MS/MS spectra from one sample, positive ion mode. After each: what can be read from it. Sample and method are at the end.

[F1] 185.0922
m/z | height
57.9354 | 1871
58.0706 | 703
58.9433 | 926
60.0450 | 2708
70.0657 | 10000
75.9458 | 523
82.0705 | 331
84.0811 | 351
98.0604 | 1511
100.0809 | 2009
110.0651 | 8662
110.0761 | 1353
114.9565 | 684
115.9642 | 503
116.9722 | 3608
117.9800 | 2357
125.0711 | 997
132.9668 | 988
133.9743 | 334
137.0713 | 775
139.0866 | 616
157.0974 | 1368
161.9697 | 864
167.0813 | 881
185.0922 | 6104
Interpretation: [M+H]+ of C8H12N2O3; a weak lead is O=C1NC(CO)C(=O)N2CCCC12 or something close to it. The spectrum may be mixed. RT = 50 s Energy setting: 57.

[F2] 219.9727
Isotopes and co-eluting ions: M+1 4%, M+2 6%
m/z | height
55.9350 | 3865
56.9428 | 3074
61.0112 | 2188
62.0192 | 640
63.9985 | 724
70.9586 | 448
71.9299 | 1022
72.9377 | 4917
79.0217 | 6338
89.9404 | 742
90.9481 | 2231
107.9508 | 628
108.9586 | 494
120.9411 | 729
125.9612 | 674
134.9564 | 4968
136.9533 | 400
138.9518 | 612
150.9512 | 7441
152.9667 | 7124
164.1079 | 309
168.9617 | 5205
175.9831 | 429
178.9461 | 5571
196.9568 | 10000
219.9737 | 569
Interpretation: Likely inorganic or metal-containing ion. RT = 50 s Energy setting: 57.

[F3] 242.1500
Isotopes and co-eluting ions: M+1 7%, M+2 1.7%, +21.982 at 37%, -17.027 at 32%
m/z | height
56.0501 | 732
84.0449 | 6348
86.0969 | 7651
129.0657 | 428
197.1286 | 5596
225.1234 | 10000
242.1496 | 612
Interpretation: [M+H]+ of C11H19N3O3; a weak lead is CC(C)CC1NC(=O)C(CCC(N)=O)NC1=O or something close to it. Likely class: Carboxylic acids and derivatives. RT = 50 s Energy setting: 57.
Assigned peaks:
- m/z 56.0501 C3H6N+
- m/z 84.0449 C4H6NO+
- m/z 86.0969 C5H12N+
- m/z 129.0657 C5H9N2O2+
- m/z 197.1286 C10H17N2O2+
- m/z 225.1234 C11H17N2O3+
- m/z 242.1496 C11H20N3O3+ precursor
Possible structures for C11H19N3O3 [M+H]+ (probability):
- 63% CC(C)CC1NC(=O)C(CCC(N)=O)NC1=O
- 3% 3-(5-butan-2-yl-3,6-dioxopiperazin-2-yl)propanamide, CCC(C)C1NC(=O)C(CCC(N)=O)NC1=O (in silico)
- 34% none of these

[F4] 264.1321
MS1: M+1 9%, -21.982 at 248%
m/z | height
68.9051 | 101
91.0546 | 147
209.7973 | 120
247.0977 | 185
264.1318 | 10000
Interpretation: Ion formula C11H19N3NaO3+; adduct and structure open. This ion alone may not settle the call. RT = 51 s Energy setting: 57.

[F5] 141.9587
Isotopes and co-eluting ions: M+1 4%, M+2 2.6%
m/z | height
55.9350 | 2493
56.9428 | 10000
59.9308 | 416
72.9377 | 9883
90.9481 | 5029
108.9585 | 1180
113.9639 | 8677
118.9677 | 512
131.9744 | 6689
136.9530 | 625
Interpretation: Likely inorganic or metal-containing ion. RT = 53 s Energy setting: 57.

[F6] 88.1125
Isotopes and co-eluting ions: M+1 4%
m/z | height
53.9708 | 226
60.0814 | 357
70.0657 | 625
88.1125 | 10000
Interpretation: Ion formula C5H14N+; adduct and structure open. A better scan would help confirm this. RT = 53 s Energy setting: 57.

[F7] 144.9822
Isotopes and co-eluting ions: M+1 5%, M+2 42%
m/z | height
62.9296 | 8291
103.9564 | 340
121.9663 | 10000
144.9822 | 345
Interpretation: Likely inorganic or metal-containing ion. RT = 54 s Energy setting: 57.

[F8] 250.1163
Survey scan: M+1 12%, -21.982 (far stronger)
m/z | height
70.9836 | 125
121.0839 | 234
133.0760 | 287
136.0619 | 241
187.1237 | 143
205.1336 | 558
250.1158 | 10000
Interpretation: Ion formula C10H17N3NaO3+; adduct and structure open. This ion alone may not settle the call. RT = 54 s Energy setting: 57.

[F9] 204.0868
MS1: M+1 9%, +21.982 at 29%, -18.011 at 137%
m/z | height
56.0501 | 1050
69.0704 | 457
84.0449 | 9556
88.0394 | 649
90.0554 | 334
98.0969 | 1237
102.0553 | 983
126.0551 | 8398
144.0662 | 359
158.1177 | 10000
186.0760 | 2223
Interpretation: Ion formula C8H14NO5+; adduct and structure open. RT = 54 s Energy setting: 57.
Assigned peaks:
- m/z 56.0501 C3H6N+
- m/z 69.0704 C5H9+
- m/z 84.0449 C4H6NO+
- m/z 88.0394 C3H6NO2+
- m/z 98.0969 C6H12N+
- m/z 102.0553 C4H8NO2+
- m/z 126.0551 C6H8NO2+
- m/z 186.0760 C8H12NO4+
Possible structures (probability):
- 21% N-acetylglucosamine, CC(=O)NC1C(O)OC(CO)C(O)C1O as [M+H-H2O]+
- 7% CC1=NC2C(O1)OC(CO)C(O)C2O as [M+H]+
- 6% CC(=O)NC1C2OCC(O2)C(O)C1O as [M+H]+
- 3% 2-Acetamidoglucal, CC(=O)NC1=COC(CO)C(O)C1O as [M+H]+
- 63% none of these

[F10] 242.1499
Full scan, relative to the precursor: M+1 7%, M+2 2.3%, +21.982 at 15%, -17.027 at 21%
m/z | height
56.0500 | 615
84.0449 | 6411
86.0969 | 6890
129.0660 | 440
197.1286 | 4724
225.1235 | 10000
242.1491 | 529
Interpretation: [M+H]+ of C11H19N3O3; a weak lead is CC(C)CC1NC(=O)C(CCC(N)=O)NC1=O or something close to it. Likely class: Carboxylic acids and derivatives. RT = 55 s Energy setting: 57.
Assigned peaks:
- m/z 56.0500 C3H6N+
- m/z 84.0449 C4H6NO+
- m/z 86.0969 C5H12N+
- m/z 129.0660 C5H9N2O2+
- m/z 197.1286 C10H17N2O2+
- m/z 225.1235 C11H17N2O3+
- m/z 242.1491 C11H20N3O3+ precursor
Possible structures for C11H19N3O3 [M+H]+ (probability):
- 64% CC(C)CC1NC(=O)C(CCC(N)=O)NC1=O
- 3% 3-(5-butan-2-yl-3,6-dioxopiperazin-2-yl)propanamide, CCC(C)C1NC(=O)C(CCC(N)=O)NC1=O (in silico)
- 33% none of these

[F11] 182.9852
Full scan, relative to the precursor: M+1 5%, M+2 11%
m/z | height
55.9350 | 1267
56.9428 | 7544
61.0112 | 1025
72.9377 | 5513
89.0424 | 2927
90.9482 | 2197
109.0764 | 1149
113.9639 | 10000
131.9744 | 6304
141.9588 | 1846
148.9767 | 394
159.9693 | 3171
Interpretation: Likely inorganic or metal-containing ion. RT = 55 s Energy setting: 57.

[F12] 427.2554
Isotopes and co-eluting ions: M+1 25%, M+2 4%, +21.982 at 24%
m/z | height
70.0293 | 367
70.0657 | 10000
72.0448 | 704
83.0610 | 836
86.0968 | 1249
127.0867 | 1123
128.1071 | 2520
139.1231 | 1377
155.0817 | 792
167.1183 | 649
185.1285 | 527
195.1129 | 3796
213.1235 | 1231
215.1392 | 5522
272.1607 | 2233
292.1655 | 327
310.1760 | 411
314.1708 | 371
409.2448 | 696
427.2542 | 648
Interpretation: Ion C20H35N4O6+, likely [M+H]+ of C20H34N4O6; structure open. Likely class: Polypeptides. RT = 56 s Energy setting: 57.
Assigned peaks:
- m/z 70.0657 C4H8N+
- m/z 72.0448 C3H6NO+
- m/z 83.0610 C4H7N2+
- m/z 86.0968 C5H12N+
- m/z 127.0867 C6H11N2O+
- m/z 128.1071 C7H14NO+
- m/z 139.1231 C8H15N2+
- m/z 155.0817 C7H11N2O2+
- m/z 167.1183 C9H15N2O+
- m/z 185.1285 C9H17N2O2+
- m/z 195.1129 C10H15N2O2+
- m/z 213.1235 C10H17N2O3+
- m/z 215.1392 C10H19N2O3+
- m/z 272.1607 C12H22N3O4+
- m/z 409.2448 C20H33N4O5+
- m/z 427.2542 C20H35N4O6+ precursor
Possible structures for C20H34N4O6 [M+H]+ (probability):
- 12% CC(=O)NC(CC(C)C)C(=O)NCC(=O)N1CCCC1C(=O)NC(C(=O)O)C(C)C (in silico)
- 88% none of these

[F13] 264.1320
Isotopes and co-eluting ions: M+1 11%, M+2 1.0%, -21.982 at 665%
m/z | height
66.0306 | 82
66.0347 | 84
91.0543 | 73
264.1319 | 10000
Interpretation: [M+Na]+ of C11H19N3O3; a weak lead is CC(C)CC1NC(=O)C(CCC(N)=O)NC1=O or something close to it. Likely class: Carboxylic acids and derivatives. This ion alone may not settle the call. RT = 57 s Energy setting: 57.
Assigned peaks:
- m/z 66.0347 C4H4N+
- m/z 91.0543 C7H7+
- m/z 264.1319 C11H19N3NaO3+ precursor

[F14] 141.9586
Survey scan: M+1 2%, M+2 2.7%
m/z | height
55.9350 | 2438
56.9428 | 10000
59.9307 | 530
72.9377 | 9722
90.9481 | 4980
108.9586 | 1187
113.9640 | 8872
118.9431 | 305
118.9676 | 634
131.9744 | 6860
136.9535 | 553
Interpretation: Likely inorganic or metal-containing ion. RT = 57 s Energy setting: 57.

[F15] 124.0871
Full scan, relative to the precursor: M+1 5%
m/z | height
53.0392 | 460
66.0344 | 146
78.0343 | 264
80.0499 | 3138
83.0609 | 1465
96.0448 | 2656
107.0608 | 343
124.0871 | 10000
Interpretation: Ion formula C6H10N3+; adduct and structure open. A better scan would help confirm this. RT = 58 s Energy setting: 57.
Assigned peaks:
- m/z 53.0392 C4H5+
- m/z 66.0344 C4H4N+
- m/z 78.0343 C5H4N+
- m/z 80.0499 C5H6N+
- m/z 83.0609 C4H7N2+
- m/z 107.0608 C6H7N2+
- m/z 124.0871 C6H10N3+ precursor

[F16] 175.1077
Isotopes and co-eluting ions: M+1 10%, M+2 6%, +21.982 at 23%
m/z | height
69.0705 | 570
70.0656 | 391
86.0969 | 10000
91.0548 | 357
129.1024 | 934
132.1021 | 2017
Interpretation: [M+H]+ of C7H14N2O3; a weak lead is 2-(carbamoylamino)-3-methylpentanoic acid, CCC(C)C(NC(N)=O)C(=O)O or something close to it. Likely class: Carboxylic acids and derivatives. RT = 58 s Energy setting: 57.
Assigned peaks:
- m/z 69.0705 C5H9+
- m/z 86.0969 C5H12N+
- m/z 129.1024 C6H13N2O+
- m/z 132.1021 C6H14NO2+
Possible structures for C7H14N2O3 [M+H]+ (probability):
- 40% 2-(carbamoylamino)-3-methylpentanoic acid, CCC(C)C(NC(N)=O)C(=O)O
- 4% CC(C)CC(NC(N)=O)C(=O)O
- 56% none of these

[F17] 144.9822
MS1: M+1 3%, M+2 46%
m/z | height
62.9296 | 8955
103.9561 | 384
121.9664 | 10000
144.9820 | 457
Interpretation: Likely inorganic or metal-containing ion. RT = 59 s Energy setting: 57.

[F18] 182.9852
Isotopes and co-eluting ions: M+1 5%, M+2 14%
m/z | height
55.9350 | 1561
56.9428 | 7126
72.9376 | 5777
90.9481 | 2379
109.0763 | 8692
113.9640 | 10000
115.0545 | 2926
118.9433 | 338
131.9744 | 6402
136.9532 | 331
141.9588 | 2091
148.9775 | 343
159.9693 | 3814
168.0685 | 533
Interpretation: Likely inorganic or metal-containing ion. RT = 60 s Energy setting: 57.

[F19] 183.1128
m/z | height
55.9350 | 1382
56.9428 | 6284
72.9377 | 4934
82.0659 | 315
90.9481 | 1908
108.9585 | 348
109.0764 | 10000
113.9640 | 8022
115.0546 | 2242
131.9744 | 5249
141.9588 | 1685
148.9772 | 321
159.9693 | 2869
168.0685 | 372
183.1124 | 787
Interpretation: Likely inorganic or metal-containing ion. The spectrum may be mixed. RT = 61 s Energy setting: 57.

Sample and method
Acquired on: Thermo Q Exactive HF hybrid Orbitrap
This injection: dose: 20 µM; medium: Brain Heart Infusion; treatment: Dofetilide; material: bacterial growth medium; run type: medium control
Data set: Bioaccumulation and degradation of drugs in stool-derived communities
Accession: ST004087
